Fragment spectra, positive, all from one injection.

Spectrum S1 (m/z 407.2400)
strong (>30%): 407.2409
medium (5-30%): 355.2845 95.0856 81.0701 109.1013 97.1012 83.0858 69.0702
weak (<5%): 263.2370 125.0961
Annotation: Best ion formula, uncertain: C21H36NaO6+. Another ion of the same compound would help confirm this. tR 218 s.
Fragment ions: 407.2409 C21H36NaO6+ precursor | 263.2370 C18H31O+ | 109.1013 C8H13+ | 97.1012 C7H13+ | 95.0856 C7H11+ | 83.0858 C6H11+ | 81.0701 C6H9+ | 69.0702 C5H9+

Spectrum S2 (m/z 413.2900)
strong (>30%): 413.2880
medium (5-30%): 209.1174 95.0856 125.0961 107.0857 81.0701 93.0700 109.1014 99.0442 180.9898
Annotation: Best ion formula, uncertain: C23H41O6+. A better scan would help confirm this. tR 218 s.
Fragment ions: 413.2880 C23H41O6+ precursor | 209.1174 C12H17O3+ | 109.1014 C8H13+ | 107.0857 C8H11+ | 99.0442 C5H7O2+ | 95.0856 C7H11+ | 93.0700 C7H9+ | 81.0701 C6H9+

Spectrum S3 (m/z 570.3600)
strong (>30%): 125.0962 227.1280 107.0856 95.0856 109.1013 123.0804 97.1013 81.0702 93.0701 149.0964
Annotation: Best ion formula, uncertain: C30H52NO9+. Another ion of the same compound would help confirm this. tR 218 s.
Fragment ions: 227.1280 C12H19O4+ | 149.0964 C10H13O+ | 109.1013 C8H13+ | 107.0856 C8H11+ | 97.1013 C7H13+ | 95.0856 C7H11+ | 93.0701 C7H9+ | 81.0702 C6H9+

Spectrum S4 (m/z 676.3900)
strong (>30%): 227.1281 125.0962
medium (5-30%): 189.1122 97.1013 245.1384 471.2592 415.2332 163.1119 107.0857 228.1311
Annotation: By mass alone: 107.0857 C8H11+, 97.1013 C7H13+. Ranked ion formulas (unconfirmed): C33H58NO13+ 0.17. tR 219 s.

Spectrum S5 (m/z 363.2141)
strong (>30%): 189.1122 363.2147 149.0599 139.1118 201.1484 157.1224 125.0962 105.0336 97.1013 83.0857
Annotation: Best ion formula, uncertain: C19H32NaO5+. Another ion of the same compound would help confirm this. tR 219 s.
Fragment ions: 363.2147 C19H32NaO5+ precursor | 201.1484 C11H21O3+ | 189.1122 C9H17O4+ | 157.1224 C9H17O2+ | 149.0599 C9H9O2+ | 139.1118 C9H15O+ | 105.0336 C7H5O+ | 97.1013 C7H13+ | 83.0857 C6H11+

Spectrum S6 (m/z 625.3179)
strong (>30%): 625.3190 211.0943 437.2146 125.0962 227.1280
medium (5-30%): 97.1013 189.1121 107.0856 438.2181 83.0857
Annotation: Best ion formula, uncertain: C30H50NaO12+. tR 219 s.
Fragment ions: 625.3190 C30H50NaO12+ precursor | 227.1280 C12H19O4+ | 211.0943 C9H16NaO4+ | 189.1121 C9H17O4+ | 107.0856 C8H11+ | 97.1013 C7H13+ | 83.0857 C6H11+

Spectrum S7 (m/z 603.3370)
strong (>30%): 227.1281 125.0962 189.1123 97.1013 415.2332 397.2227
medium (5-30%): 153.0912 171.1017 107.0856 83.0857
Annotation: Best ion formula, uncertain: C30H51O12+. tR 219 s.
Fragment ions: 415.2332 C21H35O8+ | 397.2227 C21H33O7+ | 227.1281 C12H19O4+ | 189.1123 C9H17O4+ | 171.1017 C9H15O3+ | 153.0912 C9H13O2+ | 107.0856 C8H11+ | 97.1013 C7H13+ | 83.0857 C6H11+

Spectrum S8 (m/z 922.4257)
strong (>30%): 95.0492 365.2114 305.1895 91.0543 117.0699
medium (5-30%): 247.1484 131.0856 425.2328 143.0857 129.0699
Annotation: By mass alone: 143.0857 C11H11+, 131.0856 C10H11+, 129.0699 C10H9+, 117.0699 C9H9+, 91.0543 C7H7+. Often a marker: 91.0543 (benzyl or tropylium); isomers are possible. tR 220 s.

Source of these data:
Sample origin: Homo sapiens
Acquired on: Q Exactive
Study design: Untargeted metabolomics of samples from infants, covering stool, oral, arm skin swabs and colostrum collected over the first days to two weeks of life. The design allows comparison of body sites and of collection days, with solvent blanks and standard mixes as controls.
Run details: extract: ethanol-water (9:1); method: C18 reverse phase, positive ESI, Q Exactive; material: arm skin swab
Keywords: SEED, untargeted metabolomics, fecal
